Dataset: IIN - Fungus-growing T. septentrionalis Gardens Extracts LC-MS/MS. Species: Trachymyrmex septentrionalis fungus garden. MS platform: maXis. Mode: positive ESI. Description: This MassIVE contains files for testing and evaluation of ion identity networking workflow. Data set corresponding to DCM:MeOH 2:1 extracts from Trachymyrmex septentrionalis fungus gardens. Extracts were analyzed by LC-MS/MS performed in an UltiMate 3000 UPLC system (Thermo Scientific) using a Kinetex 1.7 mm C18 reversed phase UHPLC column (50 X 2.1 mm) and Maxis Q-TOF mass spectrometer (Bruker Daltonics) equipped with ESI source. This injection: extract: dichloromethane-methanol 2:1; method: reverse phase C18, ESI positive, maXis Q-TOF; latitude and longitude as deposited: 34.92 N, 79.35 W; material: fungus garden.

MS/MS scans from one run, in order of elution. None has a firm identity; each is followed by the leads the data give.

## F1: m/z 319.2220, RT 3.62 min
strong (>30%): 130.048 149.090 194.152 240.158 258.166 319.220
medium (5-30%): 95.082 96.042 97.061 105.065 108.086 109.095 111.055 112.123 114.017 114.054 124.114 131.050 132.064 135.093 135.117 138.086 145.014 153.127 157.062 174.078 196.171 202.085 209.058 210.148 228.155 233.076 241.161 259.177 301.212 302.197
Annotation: Fragments with one fitting formula: 135.117 C10H15+, 132.064 C5H10NO3+, 111.055 C5H7N2O+, 105.065 C3H9N2O2+. Formula: undetermined. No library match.

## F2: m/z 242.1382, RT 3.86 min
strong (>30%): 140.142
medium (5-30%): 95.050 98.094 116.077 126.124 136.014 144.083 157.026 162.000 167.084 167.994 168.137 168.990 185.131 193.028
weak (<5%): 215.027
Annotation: Ion formula probably C12H20NO4+.
Peaks: 168.137 = C10H18NO+ (C2H2O3 lost); 140.142 = C9H18N+; 95.050 = C6H7O+

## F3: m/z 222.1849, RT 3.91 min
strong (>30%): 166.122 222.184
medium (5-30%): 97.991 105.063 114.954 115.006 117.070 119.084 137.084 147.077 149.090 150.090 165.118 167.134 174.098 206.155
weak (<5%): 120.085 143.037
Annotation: Ion formula probably C14H24NO+.

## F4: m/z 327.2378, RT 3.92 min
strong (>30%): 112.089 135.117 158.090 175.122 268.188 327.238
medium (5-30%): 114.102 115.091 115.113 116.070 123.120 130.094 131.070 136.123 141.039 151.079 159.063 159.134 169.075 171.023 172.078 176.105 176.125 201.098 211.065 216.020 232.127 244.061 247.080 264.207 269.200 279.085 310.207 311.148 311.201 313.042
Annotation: C16H31N4O3+; most likely C16H30N4O3 as [M+H]+. No structure assigned.

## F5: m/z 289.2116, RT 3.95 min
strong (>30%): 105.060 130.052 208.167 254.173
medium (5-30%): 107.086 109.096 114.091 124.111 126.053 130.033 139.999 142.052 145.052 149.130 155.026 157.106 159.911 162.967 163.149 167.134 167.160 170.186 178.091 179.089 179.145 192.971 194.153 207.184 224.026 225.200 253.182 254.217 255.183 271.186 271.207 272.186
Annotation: Ion formula probably C14H29N2O4+.

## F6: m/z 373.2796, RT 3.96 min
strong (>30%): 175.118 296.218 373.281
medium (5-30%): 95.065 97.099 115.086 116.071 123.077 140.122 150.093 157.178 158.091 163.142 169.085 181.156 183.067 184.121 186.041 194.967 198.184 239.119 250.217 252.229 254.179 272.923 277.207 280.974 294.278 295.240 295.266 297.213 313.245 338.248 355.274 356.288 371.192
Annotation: C18H37N4O4+; most likely C18H36N4O4 as [M+H]+. No structure assigned.

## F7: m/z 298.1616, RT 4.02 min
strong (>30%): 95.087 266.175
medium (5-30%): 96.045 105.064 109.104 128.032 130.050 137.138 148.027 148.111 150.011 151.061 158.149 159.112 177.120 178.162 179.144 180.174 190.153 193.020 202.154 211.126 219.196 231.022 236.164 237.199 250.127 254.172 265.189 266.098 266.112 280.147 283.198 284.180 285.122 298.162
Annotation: Mass differences fit CO2 to 254.172. Fragments with one fitting formula: 130.050 C5H8NO3+, 95.087 C7H11+. Formula: undetermined. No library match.

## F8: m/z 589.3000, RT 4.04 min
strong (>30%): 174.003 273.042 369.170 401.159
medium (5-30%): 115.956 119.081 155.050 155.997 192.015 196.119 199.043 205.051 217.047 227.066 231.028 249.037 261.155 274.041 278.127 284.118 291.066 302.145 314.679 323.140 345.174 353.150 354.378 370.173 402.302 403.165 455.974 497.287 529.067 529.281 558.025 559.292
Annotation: Mass differences fit CH2O to 559.292, C2H4O2 to 529.281. Fragments with one fitting formula: 119.081 C4H11N2O2+. Formula: undetermined. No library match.

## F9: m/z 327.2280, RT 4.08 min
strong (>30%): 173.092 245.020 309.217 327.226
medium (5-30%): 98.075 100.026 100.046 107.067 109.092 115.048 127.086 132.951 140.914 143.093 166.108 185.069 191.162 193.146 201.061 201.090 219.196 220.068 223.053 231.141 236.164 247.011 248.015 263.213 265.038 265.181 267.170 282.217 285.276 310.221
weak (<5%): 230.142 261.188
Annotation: Mass differences fit H2O to 309.217, CH2O2 + H2O to 263.213, C3H9NO2 to 236.164. Formula: undetermined. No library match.

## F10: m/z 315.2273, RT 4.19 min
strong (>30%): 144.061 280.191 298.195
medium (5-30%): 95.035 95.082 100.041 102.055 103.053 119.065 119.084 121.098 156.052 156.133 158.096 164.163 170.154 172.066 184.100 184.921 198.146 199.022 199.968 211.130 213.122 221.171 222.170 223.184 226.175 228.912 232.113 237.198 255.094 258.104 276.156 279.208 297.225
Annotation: Mass differences fit H2O + NH3 to 280.191. Fragments with one fitting formula: 102.055 C4H8NO2+. Formula: undetermined. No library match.

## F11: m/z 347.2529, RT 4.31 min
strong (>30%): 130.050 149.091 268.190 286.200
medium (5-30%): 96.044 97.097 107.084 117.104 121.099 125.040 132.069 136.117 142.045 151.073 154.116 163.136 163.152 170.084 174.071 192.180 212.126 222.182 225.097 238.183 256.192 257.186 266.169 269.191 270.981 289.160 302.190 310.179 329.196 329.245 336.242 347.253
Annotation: Mass differences fit H2O to 329.245. Ranked ion formulas (unconfirmed): C17H35N2O5+, score 0.84. The first would be C17H34N2O5 as [M+H]+. Assuming C17H35N2O5+: peaks explained: 329.245 C17H33N2O4+, 286.200 C15H28NO4+, 268.190 C15H26NO3+, 257.186 C13H25N2O3+, 256.192 C14H26NO3+, 149.091 C5H13N2O3+, 130.050 C5H8NO3+, 117.104 C5H13N2O+, 107.084 C8H11+, 96.044 C5H6NO+. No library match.

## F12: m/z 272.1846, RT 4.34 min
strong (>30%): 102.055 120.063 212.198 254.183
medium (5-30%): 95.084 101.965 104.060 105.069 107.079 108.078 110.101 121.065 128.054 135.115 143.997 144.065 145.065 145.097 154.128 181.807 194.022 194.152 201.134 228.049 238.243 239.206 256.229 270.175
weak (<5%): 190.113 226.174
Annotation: C14H26NO4+; most likely C14H25NO4 as [M+H]+. No structure assigned. Much of the strong signal is not assigned to this ion.

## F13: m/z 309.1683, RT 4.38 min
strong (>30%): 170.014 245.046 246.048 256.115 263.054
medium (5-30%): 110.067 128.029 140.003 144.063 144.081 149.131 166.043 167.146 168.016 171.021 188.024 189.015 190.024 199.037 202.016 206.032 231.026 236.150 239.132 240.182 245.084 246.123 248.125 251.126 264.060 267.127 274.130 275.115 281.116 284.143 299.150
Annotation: Mass differences fit H2O + NH3 to 274.130. Fragments with one fitting formula: 144.081 C10H10N+. Formula: undetermined. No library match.

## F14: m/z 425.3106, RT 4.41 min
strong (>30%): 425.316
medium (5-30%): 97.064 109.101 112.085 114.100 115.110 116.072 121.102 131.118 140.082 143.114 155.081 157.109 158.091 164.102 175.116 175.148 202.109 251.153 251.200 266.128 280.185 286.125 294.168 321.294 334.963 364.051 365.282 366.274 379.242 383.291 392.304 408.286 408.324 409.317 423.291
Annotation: Ion formula probably C22H41N4O4+.
Peaks: 425.316 = C22H41N4O4+ (precursor); 408.286 = C22H38N3O4+ (NH3 lost); 383.291 = C21H39N2O4+ (CH2N2 lost); 366.274 = C20H36N3O3+ (C2H5NO lost); 365.282 = C21H37N2O3+ (CH4N2O lost); 251.200 = C16H27O2+; 202.109 = C9H16NO4+; 175.148 = C13H19+; 164.102 = C5H14N3O3+; 158.091 = C6H12N3O2+; 157.109 = C6H13N4O+; 155.081 = C7H11N2O2+; 140.082 = C6H10N3O+; 131.118 = C6H15N2O+; 121.102 = C9H13+; 109.101 = C8H13+

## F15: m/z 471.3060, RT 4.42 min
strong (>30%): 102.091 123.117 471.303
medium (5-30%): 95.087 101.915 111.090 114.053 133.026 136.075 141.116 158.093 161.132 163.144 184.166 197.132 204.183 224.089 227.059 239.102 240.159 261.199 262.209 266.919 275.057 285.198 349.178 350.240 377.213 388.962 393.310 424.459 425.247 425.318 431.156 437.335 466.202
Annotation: Fragments with one fitting formula: 161.132 C12H17+, 123.117 C9H15+. Formula: undetermined. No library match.

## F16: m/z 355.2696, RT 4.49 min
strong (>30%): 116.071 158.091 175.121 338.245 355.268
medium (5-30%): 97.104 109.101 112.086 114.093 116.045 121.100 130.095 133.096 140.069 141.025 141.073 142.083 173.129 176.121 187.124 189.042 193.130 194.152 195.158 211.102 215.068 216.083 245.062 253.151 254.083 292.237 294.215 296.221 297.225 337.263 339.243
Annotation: C18H35N4O3+; most likely C18H34N4O3 as [M+H]+. No structure assigned. Class: Carboxylic acids and derivatives.
Peaks: 355.268 = C18H35N4O3+ (precursor); 338.245 = C18H32N3O3+ (NH3 lost); 296.221 = C17H30NO3+ (CH5N3 lost); 294.215 = C16H28N3O2+ (C2H7NO lost); 292.237 = C17H30N3O+ (CH5NO2 lost); 193.130 = C6H17N4O3+; 187.124 = C12H15N2+; 173.129 = C8H17N2O2+; 133.096 = C5H13N2O2+; 121.100 = C9H13+; 116.071 = C5H10NO2+; 116.045 = C3H6N3O2+; 112.086 = C5H10N3+; 109.101 = C8H13+
